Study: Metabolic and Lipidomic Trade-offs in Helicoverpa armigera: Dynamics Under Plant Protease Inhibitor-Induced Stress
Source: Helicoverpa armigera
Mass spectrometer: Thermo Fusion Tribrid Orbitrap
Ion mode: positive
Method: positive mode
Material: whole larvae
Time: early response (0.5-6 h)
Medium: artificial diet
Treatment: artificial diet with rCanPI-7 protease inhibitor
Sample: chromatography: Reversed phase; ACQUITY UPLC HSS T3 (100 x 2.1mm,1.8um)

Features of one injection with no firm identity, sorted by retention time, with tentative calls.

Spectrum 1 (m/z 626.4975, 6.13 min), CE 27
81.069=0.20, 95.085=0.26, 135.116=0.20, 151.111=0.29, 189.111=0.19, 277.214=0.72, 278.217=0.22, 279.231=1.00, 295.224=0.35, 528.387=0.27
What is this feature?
Ion formula probably C36H68NO7+.
Assigned peaks: 81.069: C6H9+; 95.085: C7H11+; 135.116: C10H15+; 151.111: C10H15O+; 189.111: C9H17O4+; 277.214: C18H29O2+; 279.231: C18H31O2+; 295.224: C18H31O3+; 528.387: C29H54NO7+ (C7H14 lost)

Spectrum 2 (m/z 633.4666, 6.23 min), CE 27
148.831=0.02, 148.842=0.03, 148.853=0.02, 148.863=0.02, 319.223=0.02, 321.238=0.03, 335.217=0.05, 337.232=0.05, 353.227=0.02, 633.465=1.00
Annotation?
Ion formula probably C36H66NaO7+. This scan alone may not settle the call.

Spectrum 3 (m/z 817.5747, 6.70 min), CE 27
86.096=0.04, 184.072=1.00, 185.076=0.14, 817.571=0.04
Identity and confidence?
Likely the lipid PC 36:3;O2 (C44H82NO10P, [M+H]+). The selected precursor is its M+1 isotope peak.

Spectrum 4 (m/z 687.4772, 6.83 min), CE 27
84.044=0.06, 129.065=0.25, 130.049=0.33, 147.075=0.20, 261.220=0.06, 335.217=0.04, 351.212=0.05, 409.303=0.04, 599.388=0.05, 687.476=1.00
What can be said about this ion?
Low-mass fragments fit 130.049 C5H8NO3+, 84.044 C4H6NO+. Formula: undetermined. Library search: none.

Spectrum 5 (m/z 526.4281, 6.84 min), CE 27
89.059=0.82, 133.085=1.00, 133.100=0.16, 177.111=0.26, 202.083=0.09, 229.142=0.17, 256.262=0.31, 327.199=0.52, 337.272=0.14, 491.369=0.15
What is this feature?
Ion formula probably C27H60NO8+. Class: Organooxygen compounds.
Assigned peaks: 133.100: C10H13+; 229.142: C12H21O4+; 256.262: C16H34NO+; 327.199: C14H31O8+

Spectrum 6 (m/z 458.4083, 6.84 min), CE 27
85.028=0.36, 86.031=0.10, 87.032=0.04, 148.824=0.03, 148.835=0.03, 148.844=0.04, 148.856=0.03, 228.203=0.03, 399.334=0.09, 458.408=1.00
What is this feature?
Losses from the precursor: C3H9N to 399.334. Low-mass fragments fit 85.028 C4H5O2+. Formula: undetermined. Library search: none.

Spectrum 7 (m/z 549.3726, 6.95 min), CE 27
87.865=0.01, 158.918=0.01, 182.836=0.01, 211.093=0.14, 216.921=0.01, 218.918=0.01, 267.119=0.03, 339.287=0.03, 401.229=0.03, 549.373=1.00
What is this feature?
Ion formula probably C30H54NaO7+.
Assigned peaks: 211.093: C9H16NaO4+; 267.119: C12H20NaO5+; 549.373: precursor

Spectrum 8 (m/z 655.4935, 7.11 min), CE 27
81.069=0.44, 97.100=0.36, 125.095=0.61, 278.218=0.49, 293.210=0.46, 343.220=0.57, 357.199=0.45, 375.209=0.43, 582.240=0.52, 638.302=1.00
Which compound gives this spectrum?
Low-mass fragments fit 97.100 C7H13+, 81.069 C6H9+. Formula: undetermined. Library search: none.

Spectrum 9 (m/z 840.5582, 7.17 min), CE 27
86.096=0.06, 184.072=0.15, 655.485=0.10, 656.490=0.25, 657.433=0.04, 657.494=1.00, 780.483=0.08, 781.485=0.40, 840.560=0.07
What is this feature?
Losses from the precursor: C3H9N to 781.485. Low-mass fragments fit 86.096 C5H12N+. Formula: undetermined. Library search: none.

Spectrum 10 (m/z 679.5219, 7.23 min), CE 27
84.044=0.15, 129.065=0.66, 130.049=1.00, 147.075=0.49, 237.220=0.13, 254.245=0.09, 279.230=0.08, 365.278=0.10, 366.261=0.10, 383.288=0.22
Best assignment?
Low-mass fragments fit 130.049 C5H8NO3+, 84.044 C4H6NO+. Formula: undetermined. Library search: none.

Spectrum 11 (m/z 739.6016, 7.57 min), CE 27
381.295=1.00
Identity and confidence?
Ion formula probably C42H84NaO8+.

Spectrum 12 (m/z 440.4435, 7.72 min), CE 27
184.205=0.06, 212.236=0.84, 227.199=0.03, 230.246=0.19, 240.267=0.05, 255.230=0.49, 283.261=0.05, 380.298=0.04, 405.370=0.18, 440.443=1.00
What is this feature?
Ion formula probably C28H58NO2+. Class: Fatty Acyls.
Assigned peaks: 184.205: C12H26N+; 212.236: C14H30N+; 230.246: C14H32NO+; 240.267: C16H34N+; 255.230: C16H31O2+; 283.261: C18H35O2+; 440.443: precursor

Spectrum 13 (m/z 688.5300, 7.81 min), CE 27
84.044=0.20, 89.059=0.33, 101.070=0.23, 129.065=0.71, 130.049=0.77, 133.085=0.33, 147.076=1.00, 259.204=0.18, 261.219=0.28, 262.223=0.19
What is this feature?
[M+H]+ of C41H70N2O6; a weak lead is CCCCCC=CCC=CCCCCCCCC(=O)OC(C)CCCC=CCC=CCCCCCCCC(=O)NC(CCC(N)=O)C(=O)O or something close to it. The selected precursor is its M+1 isotope peak.

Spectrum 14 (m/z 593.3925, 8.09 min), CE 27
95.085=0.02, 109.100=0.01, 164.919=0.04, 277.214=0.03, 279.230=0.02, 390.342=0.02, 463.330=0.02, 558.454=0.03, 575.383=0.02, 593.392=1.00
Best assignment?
Low-mass fragments fit 109.100 C8H13+, 95.085 C7H11+. Formula: undetermined. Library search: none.

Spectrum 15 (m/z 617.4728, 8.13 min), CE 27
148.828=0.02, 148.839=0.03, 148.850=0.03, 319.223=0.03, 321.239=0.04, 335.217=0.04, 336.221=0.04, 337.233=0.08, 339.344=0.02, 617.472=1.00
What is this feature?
Ion formula probably C36H66NaO6+. This ion alone may not settle the call.

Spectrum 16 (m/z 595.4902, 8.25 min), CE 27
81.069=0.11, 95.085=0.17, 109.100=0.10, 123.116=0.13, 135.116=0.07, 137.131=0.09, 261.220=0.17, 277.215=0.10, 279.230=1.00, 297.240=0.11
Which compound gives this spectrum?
Ion formula probably C36H67O6+.
Assigned peaks: 81.069: C6H9+; 95.085: C7H11+; 109.100: C8H13+; 123.116: C9H15+; 135.116: C10H15+; 137.131: C10H17+; 261.220: C18H29O+; 277.215: C18H29O2+; 279.230: C18H31O2+; 297.240: C18H33O3+

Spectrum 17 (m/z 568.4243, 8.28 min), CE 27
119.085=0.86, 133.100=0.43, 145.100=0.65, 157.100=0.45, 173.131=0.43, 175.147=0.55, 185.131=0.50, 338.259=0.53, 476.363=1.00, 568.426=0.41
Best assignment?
Low-mass fragments fit 173.131 C13H17+, 157.100 C12H13+, 145.100 C11H13+, 133.100 C10H13+, 119.085 C9H11+. Formula: undetermined. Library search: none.

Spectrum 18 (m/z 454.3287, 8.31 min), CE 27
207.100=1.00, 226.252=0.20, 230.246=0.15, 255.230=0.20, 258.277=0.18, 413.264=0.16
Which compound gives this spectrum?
Tentative formulas, best first: C22H49NO6P+, score 0.38; C24H44N3O5+, score 0.36; C29H44NO3+, score 0.23. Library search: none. The spectrum may be mixed.

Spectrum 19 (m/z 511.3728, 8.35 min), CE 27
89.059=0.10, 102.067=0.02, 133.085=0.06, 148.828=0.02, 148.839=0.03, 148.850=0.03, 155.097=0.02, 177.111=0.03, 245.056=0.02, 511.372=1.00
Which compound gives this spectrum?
Likely formula C31H52O4 ([M+Na]+, ion C31H52NaO4+). Class: Prenol lipids. This ion alone may not settle the call.

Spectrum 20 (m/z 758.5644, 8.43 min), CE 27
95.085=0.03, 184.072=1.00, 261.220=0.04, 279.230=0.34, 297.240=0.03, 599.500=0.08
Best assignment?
Likely formula C42H80NO8P ([M+H]+, ion C42H81NO8P+). Class: Glycerophospholipids.
Assigned peaks: 184.072: C5H15NO4P+; 279.230: C18H31O2+; 599.500: C39H67O4+

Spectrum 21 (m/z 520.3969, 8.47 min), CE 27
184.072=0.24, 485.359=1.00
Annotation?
Losses from the precursor: H2O + NH3 to 485.359. Tentative formulas, best first: C31H54NO5+, score 0.21. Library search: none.

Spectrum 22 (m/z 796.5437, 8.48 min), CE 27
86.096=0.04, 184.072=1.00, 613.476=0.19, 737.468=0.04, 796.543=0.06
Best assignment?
Ion formula probably C42H80NNaO9P+. This ion alone may not settle the call.
Assigned peaks: 86.096: C5H12N+; 737.468: C39H71NaO9P+ (C3H9N lost); 796.543: precursor

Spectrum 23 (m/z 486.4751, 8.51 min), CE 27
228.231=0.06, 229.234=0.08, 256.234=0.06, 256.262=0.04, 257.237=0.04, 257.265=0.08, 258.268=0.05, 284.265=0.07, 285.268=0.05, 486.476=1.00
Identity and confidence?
Ion formula probably C30H62NO3+. The selected precursor is its M+2 isotope peak.

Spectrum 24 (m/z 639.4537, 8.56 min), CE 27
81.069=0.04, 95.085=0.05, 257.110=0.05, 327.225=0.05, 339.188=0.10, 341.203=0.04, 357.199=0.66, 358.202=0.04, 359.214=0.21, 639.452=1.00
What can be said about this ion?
Low-mass fragments fit 95.085 C7H11+, 81.069 C6H9+. Formula: undetermined. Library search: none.

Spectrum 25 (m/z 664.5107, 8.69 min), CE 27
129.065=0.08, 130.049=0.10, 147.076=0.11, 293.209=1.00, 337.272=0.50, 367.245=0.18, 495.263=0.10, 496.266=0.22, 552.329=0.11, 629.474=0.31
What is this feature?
Ion formula probably C39H70NO7+.
Assigned peaks: 293.209: C18H29O3+; 337.272: C21H37O3+; 367.245: C21H35O5+; 629.474: C39H65O6+ (H2O + NH3 lost)

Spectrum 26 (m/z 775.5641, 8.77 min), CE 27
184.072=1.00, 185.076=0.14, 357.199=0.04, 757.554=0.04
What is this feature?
Likely formula C42H80NO9P ([M+H]+, ion C42H81NO9P+). Class: Glycerophospholipids. The selected precursor is its M+1 isotope peak.

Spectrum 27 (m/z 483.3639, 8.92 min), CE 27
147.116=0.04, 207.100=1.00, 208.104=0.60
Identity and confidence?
Tentative formulas, best first: C23H51N2O8+, score 0.11. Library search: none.

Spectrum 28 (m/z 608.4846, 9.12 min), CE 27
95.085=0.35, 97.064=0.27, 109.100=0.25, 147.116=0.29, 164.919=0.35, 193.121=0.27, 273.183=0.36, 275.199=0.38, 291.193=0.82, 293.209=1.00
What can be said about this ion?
Ion formula probably C34H67NNaO6+. This ion alone may not settle the call.
Assigned peaks: 95.085: C7H11+; 97.064: C6H9O+; 109.100: C8H13+; 147.116: C11H15+; 193.121: C12H17O2+

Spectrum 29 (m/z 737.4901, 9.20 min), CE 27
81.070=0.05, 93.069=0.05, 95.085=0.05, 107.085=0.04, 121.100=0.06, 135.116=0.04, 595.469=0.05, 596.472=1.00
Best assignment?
Ion formula probably C41H71NO8P+. The selected precursor is its M+1 isotope peak.

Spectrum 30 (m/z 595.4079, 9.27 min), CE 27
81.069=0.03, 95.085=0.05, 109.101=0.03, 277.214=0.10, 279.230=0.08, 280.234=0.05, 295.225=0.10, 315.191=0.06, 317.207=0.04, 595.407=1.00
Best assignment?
Low-mass fragments fit 109.101 C8H13+, 95.085 C7H11+, 81.069 C6H9+. Tentative formulas, best first: C34H56N2NaO5+, score 0.25. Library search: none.

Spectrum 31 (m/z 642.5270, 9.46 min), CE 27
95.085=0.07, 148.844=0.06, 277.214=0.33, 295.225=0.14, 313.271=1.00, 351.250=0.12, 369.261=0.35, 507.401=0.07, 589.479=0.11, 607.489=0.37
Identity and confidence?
Ion formula probably C37H72NO7+.
Assigned peaks: 95.085: C7H11+; 277.214: C18H29O2+; 295.225: C18H31O3+; 313.271: C19H37O3+; 351.250: C21H35O4+; 369.261: C21H37O5+; 589.479: C37H65O5+ (2 H2O + NH3 lost); 607.489: C37H67O6+ (H2O + NH3 lost)

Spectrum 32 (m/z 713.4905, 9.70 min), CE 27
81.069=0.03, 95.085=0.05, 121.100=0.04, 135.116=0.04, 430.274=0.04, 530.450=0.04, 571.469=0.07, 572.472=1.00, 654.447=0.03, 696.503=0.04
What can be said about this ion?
The ion is C39H71NO8P+. Class: Glycerophospholipids. The selected precursor is its M+1 isotope peak.

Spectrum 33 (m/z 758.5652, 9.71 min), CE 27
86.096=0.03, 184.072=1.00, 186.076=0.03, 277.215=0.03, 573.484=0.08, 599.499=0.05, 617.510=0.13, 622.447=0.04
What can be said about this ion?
Likely the lipid PC 34:2 (C42H80NO8P, [M+H]+). The spectrum may be mixed.
Assigned peaks: 184.072: C5H15NO4P+; 573.484: C37H65O4+; 599.499: C39H67O4+; 617.510: C39H69O5+

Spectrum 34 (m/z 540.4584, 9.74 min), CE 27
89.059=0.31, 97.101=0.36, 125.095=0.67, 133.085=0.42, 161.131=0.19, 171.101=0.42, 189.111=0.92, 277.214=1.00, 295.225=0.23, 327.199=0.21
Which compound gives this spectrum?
Low-mass fragments fit 161.131 C12H17+, 97.101 C7H13+, 89.059 C4H9O2+. Formula: undetermined. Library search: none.
